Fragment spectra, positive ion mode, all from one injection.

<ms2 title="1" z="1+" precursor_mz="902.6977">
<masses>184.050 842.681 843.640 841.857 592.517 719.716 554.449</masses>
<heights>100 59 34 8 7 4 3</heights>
<ion>"" "C52H93NO5P+ (loss of C2H4O2)" "" "" "" "" ""</ion>
</ms2>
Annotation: Likely formula C54H96NO7P ([M+H]+, ion C54H97NO7P+). A better scan would help confirm this. tR 23.7 min.

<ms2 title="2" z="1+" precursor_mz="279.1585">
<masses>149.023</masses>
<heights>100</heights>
<ion>"C8H5O3+ (loss of C8H18O)"</ion>
</ms2>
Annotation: Likely formula C16H22O4 ([M+H]+, ion C16H23O4+). Likely class: Benzene and substituted derivatives. tR 23.7 min.
Candidates for C16H22O4 [M+H]+, with the chance of each: Dibutyl phthalate, CCCCOC(=O)c1ccccc1C(=O)OCCCC (0.27); Diisobutyl phthalate, CC(C)COC(=O)c1ccccc1C(=O)OCC(C)C (0.08); Octyl hydrogen phthalate, CCCCCCCCOC(=O)c1ccccc1C(=O)O (0.06); none of these (0.59)

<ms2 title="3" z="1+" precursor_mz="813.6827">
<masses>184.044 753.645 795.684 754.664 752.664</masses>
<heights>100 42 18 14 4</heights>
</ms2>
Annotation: Likely the lipid SM 42:2;O2 (C47H93N2O6P, [M+H]+). A better scan would help confirm this. tR 23.7 min.

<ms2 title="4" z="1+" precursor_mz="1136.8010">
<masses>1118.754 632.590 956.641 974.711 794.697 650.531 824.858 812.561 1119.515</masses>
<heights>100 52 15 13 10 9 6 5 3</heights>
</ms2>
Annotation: Tentative composition C60H114NO18+. A better scan would help confirm this. Some main peaks are unassigned, so the spectrum may be mixed. tR 23.8 min.

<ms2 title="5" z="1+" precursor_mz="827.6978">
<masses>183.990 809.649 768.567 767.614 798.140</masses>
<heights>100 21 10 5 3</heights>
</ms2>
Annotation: Tentative composition C48H96N2O6P+. A better scan would help confirm this. tR 23.8 min.

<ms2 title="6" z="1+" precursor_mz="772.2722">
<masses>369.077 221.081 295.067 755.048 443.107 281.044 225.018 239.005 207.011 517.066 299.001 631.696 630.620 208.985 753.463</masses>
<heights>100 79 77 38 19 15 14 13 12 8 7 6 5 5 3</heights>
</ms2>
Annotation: Likely siloxane background ion. A better scan would help confirm this. tR 23.9 min.

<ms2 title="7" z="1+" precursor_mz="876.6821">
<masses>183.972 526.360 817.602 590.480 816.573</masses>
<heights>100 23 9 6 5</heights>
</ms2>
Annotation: Tentative composition C52H95NO7P+. A better scan would help confirm this. Some main peaks are unassigned, so the spectrum may be mixed. tR 23.9 min.

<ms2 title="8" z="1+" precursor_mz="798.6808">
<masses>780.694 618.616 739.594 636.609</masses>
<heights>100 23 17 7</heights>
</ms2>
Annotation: Tentative composition C47H92NO8+. A better scan would help confirm this. Some main peaks are unassigned, so the spectrum may be mixed. tR 24.0 min.

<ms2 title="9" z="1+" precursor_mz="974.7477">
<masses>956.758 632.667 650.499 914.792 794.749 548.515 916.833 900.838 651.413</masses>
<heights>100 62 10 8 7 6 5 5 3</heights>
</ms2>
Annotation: Tentative composition C54H104NO13+. A better scan would help confirm this. Some main peaks are unassigned, so the spectrum may be mixed. tR 24.1 min.

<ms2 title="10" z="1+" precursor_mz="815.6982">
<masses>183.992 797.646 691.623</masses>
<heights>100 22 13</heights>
<ion>"C7H5O4P+•" "" ""</ion>
</ms2>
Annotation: Likely the lipid SM 42:1;O2 (C47H95N2O6P, [M+H]+). tR 24.1 min.

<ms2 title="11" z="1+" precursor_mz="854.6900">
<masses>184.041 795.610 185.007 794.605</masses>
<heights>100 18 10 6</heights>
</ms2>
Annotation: Tentative composition C50H95NO7P+. The selected precursor is its M+2 isotope peak. tR 24.1 min.

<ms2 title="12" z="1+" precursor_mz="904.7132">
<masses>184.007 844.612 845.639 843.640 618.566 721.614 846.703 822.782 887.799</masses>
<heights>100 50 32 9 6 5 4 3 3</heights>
<ion>"" "" "C51H90O7P+ (loss of C3H9N)" "" "" "C48H81O4+ (loss of C6H18NO3P)" "" "" ""</ion>
</ms2>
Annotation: Tentative composition C54H99NO7P+. A better scan would help confirm this. tR 24.1 min.

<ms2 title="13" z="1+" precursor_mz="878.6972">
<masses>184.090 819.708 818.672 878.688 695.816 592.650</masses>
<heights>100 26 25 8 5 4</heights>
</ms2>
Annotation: Tentative composition C52H97NO7P+. A better scan would help confirm this. tR 24.1 min.

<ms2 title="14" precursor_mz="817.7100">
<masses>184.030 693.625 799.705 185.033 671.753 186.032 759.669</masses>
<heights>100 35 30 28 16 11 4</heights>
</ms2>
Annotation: Tentative composition C47H98N2O6P+. A better scan would help confirm this. tR 24.1 min.

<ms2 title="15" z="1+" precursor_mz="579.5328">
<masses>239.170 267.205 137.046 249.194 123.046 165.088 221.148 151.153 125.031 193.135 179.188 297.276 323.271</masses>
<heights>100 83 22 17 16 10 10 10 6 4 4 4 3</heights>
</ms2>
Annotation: The ion is C37H71O4+. A better scan would help confirm this. tR 24.2 min.

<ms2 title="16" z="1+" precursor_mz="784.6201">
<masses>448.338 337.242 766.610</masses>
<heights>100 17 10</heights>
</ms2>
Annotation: Tentative composition C45H87NO7P+. tR 24.2 min.

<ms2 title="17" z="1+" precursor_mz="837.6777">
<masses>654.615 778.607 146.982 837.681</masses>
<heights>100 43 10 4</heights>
<ion>"" "C44H86NNaO6P+ (loss of C3H9N)" "C2H5NaO4P+" "C47H95N2NaO6P+ (precursor)"</ion>
</ms2>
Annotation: Likely the lipid SM 42:1;O2 (C47H95N2O6P, [M+Na]+). tR 24.3 min.

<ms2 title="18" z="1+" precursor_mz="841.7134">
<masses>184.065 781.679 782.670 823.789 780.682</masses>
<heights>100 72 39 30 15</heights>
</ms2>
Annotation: Tentative composition C49H98N2O6P+. A better scan would help confirm this. tR 24.4 min.

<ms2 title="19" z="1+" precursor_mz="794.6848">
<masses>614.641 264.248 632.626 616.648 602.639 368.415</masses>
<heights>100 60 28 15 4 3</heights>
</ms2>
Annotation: The ion is C48H92NO7+. A better scan would help confirm this. tR 24.4 min.

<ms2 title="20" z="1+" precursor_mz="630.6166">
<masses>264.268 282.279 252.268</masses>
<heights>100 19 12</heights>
<ion>"C18H34N+" "C18H36NO+" "C17H34N+"</ion>
</ms2>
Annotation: Tentatively the lipid Cer 42:2;O2 (C42H81NO3, [M+H-H2O]+). tR 24.5 min.

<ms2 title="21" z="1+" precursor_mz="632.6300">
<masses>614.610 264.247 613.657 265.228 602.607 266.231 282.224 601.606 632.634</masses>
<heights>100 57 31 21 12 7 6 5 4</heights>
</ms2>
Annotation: The ion is C42H82NO2+. A better scan would help confirm this. tR 24.5 min.

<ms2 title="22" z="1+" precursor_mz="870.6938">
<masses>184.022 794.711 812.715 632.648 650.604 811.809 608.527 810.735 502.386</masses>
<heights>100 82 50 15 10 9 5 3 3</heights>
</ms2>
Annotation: Tentative composition C50H97NO8P+. A better scan would help confirm this. tR 24.5 min.

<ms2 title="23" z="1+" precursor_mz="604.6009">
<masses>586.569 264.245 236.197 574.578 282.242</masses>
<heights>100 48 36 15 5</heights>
<ion>"C40H74O2+•" "" "" "" "C17H32NO2+"</ion>
</ms2>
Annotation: Likely formula C40H79NO3 ([M+H-H2O]+, ion C40H78NO2+). Likely class: Sphingolipids. A better scan would help confirm this. tR 24.6 min.

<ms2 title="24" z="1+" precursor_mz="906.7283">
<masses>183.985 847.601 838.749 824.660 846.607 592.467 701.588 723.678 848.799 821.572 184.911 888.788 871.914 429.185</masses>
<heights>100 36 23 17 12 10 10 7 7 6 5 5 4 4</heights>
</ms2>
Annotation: Tentative composition C54H101NO7P+. A better scan would help confirm this. tR 24.6 min.

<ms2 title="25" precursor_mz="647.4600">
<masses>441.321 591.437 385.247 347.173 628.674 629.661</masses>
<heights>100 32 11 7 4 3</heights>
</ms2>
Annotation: Tentative composition C42H64O3P+. A better scan would help confirm this. tR 24.7 min.

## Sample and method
Species: Homo sapiens
Mass spectrometer: LTQ Velos ETD
Study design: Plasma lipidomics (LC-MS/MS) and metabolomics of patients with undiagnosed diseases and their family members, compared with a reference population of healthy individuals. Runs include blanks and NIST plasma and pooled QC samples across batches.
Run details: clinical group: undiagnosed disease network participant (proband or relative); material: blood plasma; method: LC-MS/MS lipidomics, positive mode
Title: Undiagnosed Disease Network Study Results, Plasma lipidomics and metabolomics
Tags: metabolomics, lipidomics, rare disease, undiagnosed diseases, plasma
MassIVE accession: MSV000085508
